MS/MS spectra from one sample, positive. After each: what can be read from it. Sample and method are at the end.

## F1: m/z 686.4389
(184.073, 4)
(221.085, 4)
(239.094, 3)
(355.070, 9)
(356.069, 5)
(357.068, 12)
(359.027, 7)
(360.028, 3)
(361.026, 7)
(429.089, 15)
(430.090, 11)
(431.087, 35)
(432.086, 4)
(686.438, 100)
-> Tentative composition C34H66NNaO9P+. Another ion of the same compound would help confirm this. The spectrum may be mixed. RT 5.0 min. Collision energy 23.

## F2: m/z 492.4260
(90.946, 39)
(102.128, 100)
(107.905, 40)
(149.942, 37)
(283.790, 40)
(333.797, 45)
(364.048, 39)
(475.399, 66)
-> Tentative composition C27H58NO6+. Another ion of the same compound would help confirm this. Much of the strong signal is not assigned to this ion. The spectrum may be mixed. RT 5.1 min. Collision energy 23.

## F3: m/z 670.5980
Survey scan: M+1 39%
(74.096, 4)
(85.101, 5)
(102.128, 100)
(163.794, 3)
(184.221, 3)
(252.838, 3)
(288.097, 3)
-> Tentative composition C40H80NO6+. RT 5.0 min. Collision energy 23.
Assigned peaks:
- 102.128: C6H16N+
- 85.101: C6H13+

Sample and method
Organism or sample type: Homo sapiens
Acquired on: Thermo Orbitrap Exploris 240
Material: cultured fibroblast cells
Time: 72 hours post infection
Treatment: HCMV infection (TB40/E-GFP)
Strain: HFF-hTERT fibroblasts
Sample: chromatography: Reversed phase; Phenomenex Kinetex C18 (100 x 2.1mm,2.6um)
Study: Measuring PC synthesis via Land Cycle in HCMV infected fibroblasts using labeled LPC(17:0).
